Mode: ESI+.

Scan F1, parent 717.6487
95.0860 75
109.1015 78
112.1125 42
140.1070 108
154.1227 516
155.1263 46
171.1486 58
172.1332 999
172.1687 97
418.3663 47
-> Low-mass fragments fit 154.1227 C9H16NO+, 140.1070 C8H14NO+, 109.1015 C8H13+, 95.0860 C7H11+. No formula scored well. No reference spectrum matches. Retention 778 s.

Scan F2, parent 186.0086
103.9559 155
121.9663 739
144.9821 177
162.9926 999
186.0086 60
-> Likely inorganic or metal-containing ion. Retention 784 s.

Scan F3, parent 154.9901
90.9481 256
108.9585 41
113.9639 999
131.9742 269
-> Likely inorganic or metal-containing ion. Retention 786 s.

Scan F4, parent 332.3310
91.0547 435 C7H7+
228.8767 20
240.2685 265 C16H34N+ (C7H8 lost)
246.8844 19
267.8720 20
268.8701 40
286.8430 20
286.8813 24
332.3311 999 C23H42N+ precursor
-> Tentatively Benzyl-dimethyl-tetradecylammonium, CCCCCCCCCCCCCC[N+](C)(C)Cc1ccccc1 or a related isomer (C23H42N, [M]+). Likely class: Benzene and substituted derivatives. This scan alone may not settle the call. Retention 786 s.
Candidates, with the chance of each: Benzyl-dimethyl-tetradecylammonium, CCCCCCCCCCCCCC[N+](C)(C)Cc1ccccc1 as [M]+, p=57%; Piptamine(antibiotic), CCCCCCCCCCCCCCCN(C)Cc1ccccc1 as [M+H]+, p=4%; N-benzylhexadecan-1-amine, CCCCCCCCCCCCCCCCNCc1ccccc1 as [M+H]+, p=3%; other, p=36%

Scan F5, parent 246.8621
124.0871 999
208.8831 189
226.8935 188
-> Likely inorganic or metal-containing ion. Retention 787 s.

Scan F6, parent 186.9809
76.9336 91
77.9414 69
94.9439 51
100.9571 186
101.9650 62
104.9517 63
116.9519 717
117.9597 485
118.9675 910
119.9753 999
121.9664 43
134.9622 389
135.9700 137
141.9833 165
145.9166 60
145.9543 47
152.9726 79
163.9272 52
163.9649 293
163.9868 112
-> Likely inorganic or metal-containing ion. Retention 785 s.

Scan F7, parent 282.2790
81.0706 187 C6H9+
83.0861 326 C6H11+ (C12H25NO lost)
84.9603 999
93.0704 103 C7H9+ (C11H27NO lost)
95.0860 226 C7H11+ (C11H25NO lost)
97.0652 99 C6H9O+ (C12H27N lost)
97.1017 370 C7H13+ (C11H23NO lost)
100.0763 125 C5H10NO+ (C13H26 lost)
102.9707 145
107.0858 90 C8H11+ (C10H25NO lost)
109.1016 158 C8H13+ (C10H23NO lost)
111.0807 87 C7H11O+ (C11H25N lost)
111.1172 145 C8H15+ (C10H21NO lost)
114.0917 96 C6H12NO+ (C12H24 lost)
120.9814 53
121.1014 155 C9H13+ (C9H23NO lost)
125.0965 61 C8H13O+ (C10H23N lost)
128.1071 73 C7H14NO+ (C11H22 lost)
135.1170 179 C10H15+ (C8H21NO lost)
149.1329 163 C11H17+ (C7H19NO lost)
214.9018 429
231.8998 71
232.9124 147
247.2420 275 C18H31+ (H2O + NH3 lost)
258.8922 161
265.2527 192 C18H33O+ (NH3 lost)
276.9028 121
282.2790 630 C18H36NO+ precursor
-> Ion formula C18H36NO+; adduct and structure open. Retention 787 s.

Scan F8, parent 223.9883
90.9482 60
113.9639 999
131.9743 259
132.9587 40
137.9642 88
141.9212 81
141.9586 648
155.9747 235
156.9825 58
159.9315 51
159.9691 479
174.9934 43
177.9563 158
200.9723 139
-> Likely inorganic or metal-containing ion. Retention 786 s.

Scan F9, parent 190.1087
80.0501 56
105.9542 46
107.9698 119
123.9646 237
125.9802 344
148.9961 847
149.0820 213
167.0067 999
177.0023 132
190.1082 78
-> Ion formula C9H12N5+; adduct and structure open. This scan alone may not settle the call. Much of the strong signal is not assigned to this ion. Retention 777 s.

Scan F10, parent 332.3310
91.0547 450 C7H7+
240.2684 269 C16H34N+ (C7H8 lost)
332.3310 999 C23H42N+ precursor
-> Benzyl-dimethyl-tetradecylammonium, CCCCCCCCCCCCCC[N+](C)(C)Cc1ccccc1 or a close isomer (C23H42N, [M]+). Likely class: Benzene and substituted derivatives. Retention 779 s.
Candidates for C23H42N [M]+, with the chance of each: Benzyl-dimethyl-tetradecylammonium, CCCCCCCCCCCCCC[N+](C)(C)Cc1ccccc1, p=97%; other, p=3%

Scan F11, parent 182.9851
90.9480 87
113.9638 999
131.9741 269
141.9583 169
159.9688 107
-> Likely inorganic or metal-containing ion. Retention 785 s.

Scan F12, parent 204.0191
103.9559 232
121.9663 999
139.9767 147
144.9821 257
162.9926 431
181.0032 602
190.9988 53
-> Likely metal adduct ion. Retention 784 s.

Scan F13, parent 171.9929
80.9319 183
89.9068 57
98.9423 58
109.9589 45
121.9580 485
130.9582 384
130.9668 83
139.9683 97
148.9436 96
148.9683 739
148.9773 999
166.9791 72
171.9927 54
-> Likely inorganic or metal-containing ion. Retention 785 s.

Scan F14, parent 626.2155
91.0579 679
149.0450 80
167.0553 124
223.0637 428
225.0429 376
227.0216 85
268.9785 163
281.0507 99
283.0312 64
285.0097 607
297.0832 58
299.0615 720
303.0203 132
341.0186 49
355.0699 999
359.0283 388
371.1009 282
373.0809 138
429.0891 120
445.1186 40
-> Likely siloxane background ion. Retention 778 s.

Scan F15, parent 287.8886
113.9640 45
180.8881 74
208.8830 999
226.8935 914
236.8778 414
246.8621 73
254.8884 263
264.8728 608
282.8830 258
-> Likely inorganic or metal-containing ion. Retention 787 s.

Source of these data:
Source given for the study: environmental samples
Acquired on: Q Exactive
Preparation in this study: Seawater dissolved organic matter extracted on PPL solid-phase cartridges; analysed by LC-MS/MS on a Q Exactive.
Setting: coastal survey (MBHUI)
Material: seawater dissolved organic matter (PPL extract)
Extract: PPL solid phase extraction
Project: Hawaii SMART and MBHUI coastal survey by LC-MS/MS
Tags: DOM, Hawaii, Non-targeted LC-MS/MS
